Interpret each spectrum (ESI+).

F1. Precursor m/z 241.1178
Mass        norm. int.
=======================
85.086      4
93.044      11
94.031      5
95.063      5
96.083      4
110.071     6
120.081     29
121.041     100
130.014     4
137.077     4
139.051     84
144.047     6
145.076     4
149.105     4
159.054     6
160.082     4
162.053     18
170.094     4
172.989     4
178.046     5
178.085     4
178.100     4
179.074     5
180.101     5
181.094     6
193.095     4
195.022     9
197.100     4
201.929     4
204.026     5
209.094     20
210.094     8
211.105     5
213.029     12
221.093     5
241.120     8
Best ion formula, uncertain: C11H17N2O4+. This scan alone may not settle the call. Eluted at 0.5 min.

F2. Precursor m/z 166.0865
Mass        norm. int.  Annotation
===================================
77.041      3
91.055      11
93.071      7
102.047     4
103.055     100         C8H7+ (loss of CH5NO2)
104.058     12
118.065     3
119.072     4
120.081     100         C8H10N+ phenylalanine immonium
121.084     12
[M+H]+ of C9H11NO2, probably Phenylalanine, NC(Cc1ccccc1)C(=O)O. Likely class: Carboxylic acids and derivatives. This scan alone may not settle the call. Eluted at 0.5 min.
Ranked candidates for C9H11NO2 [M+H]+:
  82% Phenylalanine, NC(Cc1ccccc1)C(=O)O
  18% none of these

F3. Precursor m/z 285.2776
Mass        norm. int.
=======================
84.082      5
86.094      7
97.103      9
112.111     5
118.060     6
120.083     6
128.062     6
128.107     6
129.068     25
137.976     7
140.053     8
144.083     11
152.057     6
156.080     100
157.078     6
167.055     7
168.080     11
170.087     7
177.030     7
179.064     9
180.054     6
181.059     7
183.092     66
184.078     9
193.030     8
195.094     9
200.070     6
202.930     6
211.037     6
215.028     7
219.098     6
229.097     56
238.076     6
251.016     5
No confident match or formula. Eluted at 2.0 min.

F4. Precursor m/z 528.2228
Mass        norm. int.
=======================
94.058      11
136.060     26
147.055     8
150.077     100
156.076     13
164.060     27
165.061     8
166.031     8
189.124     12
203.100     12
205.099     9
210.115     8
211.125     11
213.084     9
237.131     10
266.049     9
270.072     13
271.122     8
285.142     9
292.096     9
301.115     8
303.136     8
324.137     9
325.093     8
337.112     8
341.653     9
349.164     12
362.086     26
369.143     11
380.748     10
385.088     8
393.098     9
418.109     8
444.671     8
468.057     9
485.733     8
Fragments with one fitting formula: 156.076 C6H10N3O2+, 150.077 C6H8N5+. Eluted at 2.7 min.

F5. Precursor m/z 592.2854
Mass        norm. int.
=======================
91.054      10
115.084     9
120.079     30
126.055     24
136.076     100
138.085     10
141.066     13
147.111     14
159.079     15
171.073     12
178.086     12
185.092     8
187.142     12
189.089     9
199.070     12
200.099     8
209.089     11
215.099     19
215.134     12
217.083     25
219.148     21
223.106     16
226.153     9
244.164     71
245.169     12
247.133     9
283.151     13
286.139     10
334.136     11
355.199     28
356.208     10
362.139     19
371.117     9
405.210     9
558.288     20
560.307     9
Fragments with one fitting formula: 141.066 C6H9N2O2+, 126.055 C6H8NO2+, 91.054 C7H7+. Eluted at 3.0 min.

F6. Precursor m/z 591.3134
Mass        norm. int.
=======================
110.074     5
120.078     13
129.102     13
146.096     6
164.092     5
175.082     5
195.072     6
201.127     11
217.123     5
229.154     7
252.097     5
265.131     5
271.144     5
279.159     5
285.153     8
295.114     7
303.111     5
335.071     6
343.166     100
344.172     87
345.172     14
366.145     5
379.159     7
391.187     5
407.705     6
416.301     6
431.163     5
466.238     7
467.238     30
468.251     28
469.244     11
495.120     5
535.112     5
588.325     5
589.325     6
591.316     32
Fragments with one fitting formula: 146.096 C10H12N+, 129.102 C6H13N2O+. Eluted at 4.1 min.

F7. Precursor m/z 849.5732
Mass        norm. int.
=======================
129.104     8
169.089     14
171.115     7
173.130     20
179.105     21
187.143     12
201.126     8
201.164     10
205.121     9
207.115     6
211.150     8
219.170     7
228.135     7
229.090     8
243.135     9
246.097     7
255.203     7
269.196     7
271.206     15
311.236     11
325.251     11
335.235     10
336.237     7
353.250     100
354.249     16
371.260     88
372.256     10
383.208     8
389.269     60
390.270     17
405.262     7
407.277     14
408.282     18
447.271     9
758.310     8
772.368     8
Composition C48H81O12+; not identified further. This scan alone may not settle the call. Eluted at 4.2 min.

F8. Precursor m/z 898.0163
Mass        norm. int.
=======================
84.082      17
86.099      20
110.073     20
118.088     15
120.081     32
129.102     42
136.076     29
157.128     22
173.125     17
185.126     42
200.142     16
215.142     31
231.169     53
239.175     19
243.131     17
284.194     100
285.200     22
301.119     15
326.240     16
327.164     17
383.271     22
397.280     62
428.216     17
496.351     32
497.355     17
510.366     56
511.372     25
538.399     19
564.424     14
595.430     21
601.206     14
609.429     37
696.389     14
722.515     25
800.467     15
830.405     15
Fragments with one fitting formula: 136.076 C8H10NO+, 129.102 C6H13N2O+, 120.081 C8H10N+. Possible markers: 136.076 (tyrosine immonium), 120.081 (phenylalanine immonium). Eluted at 4.5 min.

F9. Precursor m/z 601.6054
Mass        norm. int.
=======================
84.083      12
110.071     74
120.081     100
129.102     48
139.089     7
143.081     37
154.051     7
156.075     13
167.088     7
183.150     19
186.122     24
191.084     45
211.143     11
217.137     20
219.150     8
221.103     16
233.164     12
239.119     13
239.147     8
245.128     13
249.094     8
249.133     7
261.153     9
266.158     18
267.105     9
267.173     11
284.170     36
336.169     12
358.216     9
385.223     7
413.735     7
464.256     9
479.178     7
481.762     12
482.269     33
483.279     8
Fragments with one fitting formula: 143.081 C6H11N2O2+, 120.081 C8H10N+, 110.071 C5H8N3+. Possible markers: 120.081 (phenylalanine immonium), 110.071 (histidine immonium). Eluted at 4.6 min.

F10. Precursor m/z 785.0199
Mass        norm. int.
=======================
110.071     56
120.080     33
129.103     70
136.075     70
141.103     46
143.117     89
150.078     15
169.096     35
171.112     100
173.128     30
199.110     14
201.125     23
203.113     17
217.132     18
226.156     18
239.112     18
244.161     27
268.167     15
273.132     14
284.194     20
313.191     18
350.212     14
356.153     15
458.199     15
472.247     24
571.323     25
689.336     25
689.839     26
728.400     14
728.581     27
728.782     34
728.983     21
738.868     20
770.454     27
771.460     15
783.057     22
Fragments with one fitting formula: 143.117 C7H15N2O+, 141.103 C7H13N2O+, 136.075 C8H10NO+, 110.071 C5H8N3+. Possible markers: 136.075 (tyrosine immonium), 110.071 (histidine immonium). Eluted at 4.6 min.

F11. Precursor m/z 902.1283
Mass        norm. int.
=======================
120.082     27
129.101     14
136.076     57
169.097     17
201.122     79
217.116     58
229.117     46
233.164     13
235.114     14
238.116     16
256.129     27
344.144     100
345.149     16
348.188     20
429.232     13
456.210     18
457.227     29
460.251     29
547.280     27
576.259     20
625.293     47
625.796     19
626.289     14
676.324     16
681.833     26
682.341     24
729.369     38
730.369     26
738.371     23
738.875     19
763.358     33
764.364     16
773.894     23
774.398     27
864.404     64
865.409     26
Fragments with one fitting formula: 169.097 C8H13N2O2+, 136.076 C8H10NO+. Possible markers: 136.076 (tyrosine immonium). Eluted at 4.9 min.

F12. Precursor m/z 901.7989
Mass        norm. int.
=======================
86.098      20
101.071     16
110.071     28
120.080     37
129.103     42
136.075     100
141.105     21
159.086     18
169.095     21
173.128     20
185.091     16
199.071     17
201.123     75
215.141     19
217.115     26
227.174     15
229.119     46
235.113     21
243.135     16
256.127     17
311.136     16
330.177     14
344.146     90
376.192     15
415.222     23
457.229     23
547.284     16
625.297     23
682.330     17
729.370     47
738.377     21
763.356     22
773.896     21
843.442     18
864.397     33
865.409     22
Fragments with one fitting formula: 173.128 C8H17N2O2+, 120.080 C8H10N+, 110.071 C5H8N3+, 101.071 C4H9N2O+. Possible markers: 120.080 (phenylalanine immonium), 110.071 (histidine immonium). Eluted at 4.9 min.

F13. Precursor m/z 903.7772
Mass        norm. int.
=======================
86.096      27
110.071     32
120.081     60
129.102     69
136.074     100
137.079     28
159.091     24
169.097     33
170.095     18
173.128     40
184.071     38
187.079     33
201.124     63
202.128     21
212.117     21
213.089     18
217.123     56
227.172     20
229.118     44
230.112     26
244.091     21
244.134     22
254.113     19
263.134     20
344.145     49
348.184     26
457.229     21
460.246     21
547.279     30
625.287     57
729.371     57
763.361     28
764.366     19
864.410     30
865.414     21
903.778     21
Fragments with one fitting formula: 173.128 C8H17N2O2+, 169.097 C8H13N2O2+, 129.102 C6H13N2O+, 110.071 C5H8N3+, 86.096 C5H12N+. Possible markers: 110.071 (histidine immonium). Eluted at 4.9 min.

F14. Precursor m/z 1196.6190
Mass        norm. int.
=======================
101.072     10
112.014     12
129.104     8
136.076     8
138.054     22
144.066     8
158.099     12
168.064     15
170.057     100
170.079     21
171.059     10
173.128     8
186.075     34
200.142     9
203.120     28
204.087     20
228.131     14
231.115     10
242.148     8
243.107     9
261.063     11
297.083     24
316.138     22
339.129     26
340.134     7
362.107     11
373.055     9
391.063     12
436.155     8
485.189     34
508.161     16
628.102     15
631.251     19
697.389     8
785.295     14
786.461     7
Fragments with one fitting formula: 138.054 C7H8NO2+, 136.076 C8H10NO+. Eluted at 5.0 min.

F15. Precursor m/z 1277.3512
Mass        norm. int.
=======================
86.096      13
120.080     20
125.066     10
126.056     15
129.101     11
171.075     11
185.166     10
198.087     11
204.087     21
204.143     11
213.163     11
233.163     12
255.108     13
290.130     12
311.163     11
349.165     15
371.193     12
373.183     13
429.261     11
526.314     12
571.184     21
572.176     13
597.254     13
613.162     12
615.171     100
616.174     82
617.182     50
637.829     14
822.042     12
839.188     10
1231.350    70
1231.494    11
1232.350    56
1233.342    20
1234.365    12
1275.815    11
Fragments with one fitting formula: 120.080 C8H10N+, 86.096 C5H12N+. Possible markers: 120.080 (phenylalanine immonium). Eluted at 5.6 min.

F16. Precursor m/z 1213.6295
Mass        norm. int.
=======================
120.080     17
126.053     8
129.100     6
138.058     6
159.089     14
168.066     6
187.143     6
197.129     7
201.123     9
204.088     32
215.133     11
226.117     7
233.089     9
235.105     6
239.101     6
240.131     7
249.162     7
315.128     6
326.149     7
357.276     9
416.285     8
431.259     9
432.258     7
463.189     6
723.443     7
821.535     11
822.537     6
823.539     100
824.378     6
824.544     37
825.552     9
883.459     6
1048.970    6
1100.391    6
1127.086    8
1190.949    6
Fragments with one fitting formula: 168.066 C8H10NO3+, 120.080 C8H10N+. Possible markers: 120.080 (phenylalanine immonium). Eluted at 5.9 min.

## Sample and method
Organism: Mus musculus
Acquired on: impact
Extract: methanol-water (1:1)
Method: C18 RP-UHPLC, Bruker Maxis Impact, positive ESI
Health: healthy
Material: caecum tissue
Study: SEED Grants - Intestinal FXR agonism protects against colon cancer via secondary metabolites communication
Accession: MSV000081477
